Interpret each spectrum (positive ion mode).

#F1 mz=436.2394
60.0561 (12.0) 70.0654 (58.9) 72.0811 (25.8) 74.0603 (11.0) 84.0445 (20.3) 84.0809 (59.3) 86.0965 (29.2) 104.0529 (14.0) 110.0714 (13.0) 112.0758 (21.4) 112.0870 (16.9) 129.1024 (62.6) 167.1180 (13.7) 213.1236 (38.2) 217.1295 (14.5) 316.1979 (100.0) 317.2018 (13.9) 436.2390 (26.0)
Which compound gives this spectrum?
Fragments with one fitting formula: 167.1180 C9H15N2O+, 129.1024 C6H13N2O+, 112.0870 C5H10N3+, 112.0758 C6H10NO+, 110.0714 C5H8N3+, 86.0965 C5H12N+, 84.0809 C5H10N+, 84.0445 C4H6NO+, 74.0603 C3H8NO+, 72.0811 C4H10N+, 70.0654 C4H8N+. Commonly read as 86.0965 (leucine or isoleucine immonium), 84.0809 (lysine or pipecolate immonium), 84.0445 (glutamate or glutamine fragment), though other structures fit. No formula scored well. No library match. RT = 0.4 min

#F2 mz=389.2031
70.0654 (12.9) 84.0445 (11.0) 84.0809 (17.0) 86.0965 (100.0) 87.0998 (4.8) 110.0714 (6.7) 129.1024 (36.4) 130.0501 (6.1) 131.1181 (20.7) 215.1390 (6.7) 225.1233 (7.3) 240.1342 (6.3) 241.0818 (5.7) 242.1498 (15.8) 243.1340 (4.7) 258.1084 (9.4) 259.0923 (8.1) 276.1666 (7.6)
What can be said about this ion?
Tentatively Leu-Gln-Glu, CC(C)CC(N)C(=O)NC(CCC(N)=O)C(=O)NC(CCC(=O)O)C(=O)O or a related isomer (C16H28N4O7, [M+H]+). RT = 0.5 min.
Ranked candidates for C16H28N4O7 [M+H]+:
  Ile-Gln-Glu, CCC(C)C(N)C(=O)NC(CCC(N)=O)C(=O)NC(CCC(=O)O)C(=O)O, p=0.06
  Leu-Gln-Glu, CC(C)CC(N)C(=O)NC(CCC(N)=O)C(=O)NC(CCC(=O)O)C(=O)O, p=0.04
  Ile-Glu-Gln, CCC(C)C(N)C(=O)NC(CCC(=O)O)C(=O)NC(CCC(N)=O)C(=O)O, p=0.03
  other, p=0.87
Peak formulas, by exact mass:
  m/z 70.0654 C4H8N+
  m/z 84.0445 C4H6NO+
  m/z 84.0809 C5H10N+
  m/z 86.0965 C5H12N+
  m/z 110.0714 C5H8N3+
  m/z 129.1024 C6H13N2O+
  m/z 130.0501 C5H8NO3+
  m/z 131.1181 C6H15N2O+
  m/z 215.1390 C10H19N2O3+
  m/z 225.1233 C11H17N2O3+
  m/z 240.1342 C11H18N3O3+
  m/z 241.0818 C10H13N2O5+
  m/z 242.1498 C11H20N3O3+
  m/z 243.1340 C11H19N2O4+
  m/z 258.1084 C10H16N3O5+
  m/z 259.0923 C10H15N2O6+

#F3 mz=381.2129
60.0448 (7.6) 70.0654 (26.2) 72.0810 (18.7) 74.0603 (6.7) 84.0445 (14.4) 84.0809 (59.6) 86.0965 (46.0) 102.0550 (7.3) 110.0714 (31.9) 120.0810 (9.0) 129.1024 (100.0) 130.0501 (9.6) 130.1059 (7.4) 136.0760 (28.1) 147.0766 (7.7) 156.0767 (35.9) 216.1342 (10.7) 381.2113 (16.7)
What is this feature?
C18H29N4O5+; most likely C18H28N4O5 as [M+H]+. No structure assigned. RT = 0.5 min.
Peak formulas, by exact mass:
  m/z 60.0448 C2H6NO+
  m/z 70.0654 C4H8N+
  m/z 72.0810 C4H10N+
  m/z 74.0603 C3H8NO+
  m/z 84.0445 C4H6NO+
  m/z 84.0809 C5H10N+
  m/z 86.0965 C5H12N+
  m/z 102.0550 C4H8NO2+
  m/z 110.0714 C5H8N3+
  m/z 120.0810 C8H10N+
  m/z 129.1024 C6H13N2O+
  m/z 130.0501 C5H8NO3+
  m/z 136.0760 C8H10NO+
  m/z 147.0766 C5H11N2O3+
  m/z 156.0767 C6H10N3O2+
  m/z 216.1342 C9H18N3O3+
  m/z 381.2113 C18H29N4O5+ precursor

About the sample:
Source: Bacteroides thetatiotaomicron
Mass spectrometer: Q Exactive
Preparation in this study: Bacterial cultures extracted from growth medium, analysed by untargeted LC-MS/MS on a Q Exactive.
Run details: material: bacterial culture; strain: G000011065 | Bacteroides thetaiotaomicron ATCC 29741; time: 0 h; treatment: bile acids added
Data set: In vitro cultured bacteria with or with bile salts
